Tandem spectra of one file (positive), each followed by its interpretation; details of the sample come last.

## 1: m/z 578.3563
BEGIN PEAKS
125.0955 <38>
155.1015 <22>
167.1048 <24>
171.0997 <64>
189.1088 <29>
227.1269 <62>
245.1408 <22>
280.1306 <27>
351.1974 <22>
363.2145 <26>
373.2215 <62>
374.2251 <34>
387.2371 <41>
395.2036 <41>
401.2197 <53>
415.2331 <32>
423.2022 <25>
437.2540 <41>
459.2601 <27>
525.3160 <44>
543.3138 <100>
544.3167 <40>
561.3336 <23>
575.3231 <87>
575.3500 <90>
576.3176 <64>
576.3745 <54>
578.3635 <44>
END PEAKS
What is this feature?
Best ion formula, uncertain: C28H52NO11+. A better scan would help confirm this. tR 288 s.

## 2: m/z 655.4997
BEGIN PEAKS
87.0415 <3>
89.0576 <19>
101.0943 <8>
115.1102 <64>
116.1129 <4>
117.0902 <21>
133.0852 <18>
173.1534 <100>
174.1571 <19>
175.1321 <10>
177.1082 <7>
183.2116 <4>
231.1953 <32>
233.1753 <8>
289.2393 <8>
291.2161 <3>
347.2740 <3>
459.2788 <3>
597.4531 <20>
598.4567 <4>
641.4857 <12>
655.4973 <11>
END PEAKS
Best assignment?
Best ion formula, uncertain: C34H71O11+. This spectrum alone may not be enough to confirm it. tR 398 s.
Peak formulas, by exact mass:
  117.0902: C6H13O2+
  133.0852: C6H13O3+
  173.1534: C10H21O2+
  175.1321: C9H19O3+
  231.1953: C13H27O3+
  233.1753: C12H25O4+
  655.4973: precursor

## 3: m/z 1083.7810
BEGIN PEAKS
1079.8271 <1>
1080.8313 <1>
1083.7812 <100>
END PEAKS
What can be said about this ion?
Best ion formula, uncertain: C66H108NaO10+. tR 486 s.

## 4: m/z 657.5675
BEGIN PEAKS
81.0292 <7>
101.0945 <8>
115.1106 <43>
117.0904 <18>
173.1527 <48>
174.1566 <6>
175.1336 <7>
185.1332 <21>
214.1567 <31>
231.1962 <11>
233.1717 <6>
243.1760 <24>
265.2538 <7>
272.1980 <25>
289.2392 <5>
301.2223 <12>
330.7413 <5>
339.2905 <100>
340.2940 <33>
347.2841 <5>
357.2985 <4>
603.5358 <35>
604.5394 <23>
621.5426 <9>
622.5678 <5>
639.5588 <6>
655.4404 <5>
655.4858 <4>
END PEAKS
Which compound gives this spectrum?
Best ion formula, uncertain: C39H77O7+. tR 514 s.
Peak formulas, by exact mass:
  115.1106: C7H15O+
  117.0904: C6H13O2+
  173.1527: C10H21O2+
  357.2985: C21H41O4+
  603.5358: C39H71O4+ (3 H2O lost)
  604.5394: C39H72O4+•
  621.5426: C39H73O5+ (2 H2O lost)

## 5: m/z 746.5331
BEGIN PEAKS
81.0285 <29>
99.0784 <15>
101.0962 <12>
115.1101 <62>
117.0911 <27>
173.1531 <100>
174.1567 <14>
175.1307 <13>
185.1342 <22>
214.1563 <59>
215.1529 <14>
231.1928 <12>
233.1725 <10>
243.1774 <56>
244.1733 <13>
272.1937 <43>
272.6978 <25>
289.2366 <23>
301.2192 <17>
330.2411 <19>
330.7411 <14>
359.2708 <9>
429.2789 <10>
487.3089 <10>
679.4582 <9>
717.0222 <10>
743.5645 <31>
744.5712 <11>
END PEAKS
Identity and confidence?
By mass alone: 117.0911 C6H13O2+, 101.0962 C6H13O+. No confident formula. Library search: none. tR 543 s.

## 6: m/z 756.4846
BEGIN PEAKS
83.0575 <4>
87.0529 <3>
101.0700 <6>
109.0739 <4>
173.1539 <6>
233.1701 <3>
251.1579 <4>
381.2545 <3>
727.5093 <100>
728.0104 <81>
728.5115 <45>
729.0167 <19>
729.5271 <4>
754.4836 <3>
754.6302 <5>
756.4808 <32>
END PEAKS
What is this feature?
By mass alone: 173.1539 C10H21O2+, 101.0700 C4H9N2O+. No confident formula. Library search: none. tR 548 s.

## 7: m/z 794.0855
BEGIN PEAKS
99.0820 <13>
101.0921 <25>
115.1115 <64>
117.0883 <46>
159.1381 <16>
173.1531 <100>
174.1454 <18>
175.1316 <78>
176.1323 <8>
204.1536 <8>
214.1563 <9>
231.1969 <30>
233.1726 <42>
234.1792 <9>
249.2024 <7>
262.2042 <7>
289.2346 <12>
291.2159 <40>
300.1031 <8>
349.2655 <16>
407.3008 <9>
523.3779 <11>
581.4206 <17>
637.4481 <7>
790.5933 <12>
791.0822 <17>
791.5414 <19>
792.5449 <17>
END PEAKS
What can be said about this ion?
By mass alone: 159.1381 C9H19O2+, 115.1115 C7H15O+. No confident formula. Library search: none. tR 569 s.

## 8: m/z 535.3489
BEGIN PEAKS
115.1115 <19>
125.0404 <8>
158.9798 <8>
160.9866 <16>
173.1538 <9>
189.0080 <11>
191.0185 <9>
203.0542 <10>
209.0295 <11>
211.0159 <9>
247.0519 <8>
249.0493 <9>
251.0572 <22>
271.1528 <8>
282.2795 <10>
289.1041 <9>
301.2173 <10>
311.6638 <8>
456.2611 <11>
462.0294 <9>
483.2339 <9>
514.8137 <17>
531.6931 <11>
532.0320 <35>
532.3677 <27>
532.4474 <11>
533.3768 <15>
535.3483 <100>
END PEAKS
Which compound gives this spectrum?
By mass alone: 173.1538 C10H21O2+, 115.1115 C7H15O+. No confident formula. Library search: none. tR 571 s.
